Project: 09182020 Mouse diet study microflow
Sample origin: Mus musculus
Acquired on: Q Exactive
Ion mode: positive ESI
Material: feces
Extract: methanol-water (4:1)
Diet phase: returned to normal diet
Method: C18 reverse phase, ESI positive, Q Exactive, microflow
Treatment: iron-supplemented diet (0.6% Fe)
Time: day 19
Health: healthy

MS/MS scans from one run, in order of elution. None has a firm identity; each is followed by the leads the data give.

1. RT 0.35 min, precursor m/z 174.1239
86.061|40 (C4H8NO+ (loss of C3H8N2O))
87.045|153 (C4H7O2+ (loss of C3H9N3))
104.071|95 (C4H10NO2+ (loss of C3H6N2))
114.055|35 (C5H8NO2+ (loss of C2H8N2))
128.019|55
128.071|60 (C6H10NO2+ (loss of CH6N2))
128.107|44
142.046|30
143.081|25 (C6H11N2O2+ (loss of CH5N))
174.124|999 (precursor)
Annotation: Ion formula probably C7H16N3O2+.
Ranked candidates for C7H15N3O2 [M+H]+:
  CN=C(NC)NCCCC(=O)O (in silico) 0.17
  something else 0.83

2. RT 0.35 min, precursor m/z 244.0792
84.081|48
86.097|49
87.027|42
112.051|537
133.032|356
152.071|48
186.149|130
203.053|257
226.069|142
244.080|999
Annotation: Likely formula C8H15NO6 ([M+Na]+, ion C8H15NNaO6+).

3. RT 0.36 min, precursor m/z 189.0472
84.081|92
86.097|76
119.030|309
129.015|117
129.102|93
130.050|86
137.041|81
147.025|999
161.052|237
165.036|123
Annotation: Precursor loses CO to 161.052. Fragments with one fitting formula: 130.050 C5H8NO3+. Formula: undetermined. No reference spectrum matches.

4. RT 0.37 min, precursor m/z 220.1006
88.040|999 (C3H6NO2+)
90.056|334 (C3H8NO2+)
116.035|60 (C4H6NO3+)
124.076|58 (C7H10NO+ (loss of C2H8O2S))
142.123|40 (C8H16NO+ (loss of CH2O2S))
162.058|391 (C6H12NO2S+ (loss of C3H6O))
174.020|66
184.097|105 (C9H14NO3+ (loss of H4S))
202.107|148
220.100|41 (precursor)
Annotation: Likely formula C9H17NO3S ([M+H]+, ion C9H18NO3S+). Class: Carboxylic acids and derivatives.
Ranked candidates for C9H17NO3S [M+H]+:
  CSCCC(NCCC(C)=O)C(=O)O (in silico) 0.17
  CC(=O)CC(C)NC(CCS)C(=O)O 0.13
  something else 0.70

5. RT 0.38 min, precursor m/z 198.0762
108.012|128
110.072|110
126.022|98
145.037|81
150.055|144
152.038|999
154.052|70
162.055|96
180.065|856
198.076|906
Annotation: The ion is C9H12NO4+. This scan alone may not settle the call.

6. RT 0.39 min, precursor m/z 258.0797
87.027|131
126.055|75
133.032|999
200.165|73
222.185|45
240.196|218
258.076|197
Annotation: Formula candidates: C11H16NO4S+ (score 0.73, explains 61%). The first would be C11H15NO4S as [M+H]+. Under C11H16NO4S+: fragments: 133.032 C5H9O2S+, 126.055 C6H8NO2+, 87.027 C4H7S+. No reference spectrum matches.

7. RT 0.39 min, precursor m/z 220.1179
88.040|999 (C3H6NO2+)
90.055|493 (C3H8NO2+)
116.034|88 (C4H6NO3+)
124.076|64 (C7H10NO+ (loss of C2H8O4))
142.122|56 (C8H16NO+ (loss of CH2O4))
162.058|369
174.020|62
184.097|147 (C9H14NO3+ (loss of 2 H2O))
202.107|214 (C9H16NO4+ (loss of H2O))
220.118|259 (precursor)
Annotation: Tentatively pantothenic acid, CC(C)(CO)C(O)C(=O)NCCC(=O)O (C9H17NO5, [M+H]+). Class: Organooxygen compounds.
Ranked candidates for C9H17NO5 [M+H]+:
  pantothenic acid, CC(C)(CO)C(O)C(=O)NCCC(=O)O 0.65
  something else 0.35

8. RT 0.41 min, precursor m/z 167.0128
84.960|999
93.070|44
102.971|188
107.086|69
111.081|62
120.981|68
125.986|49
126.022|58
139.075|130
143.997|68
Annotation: Reads as calcium adduct ion (CaC5H7N2O2+).
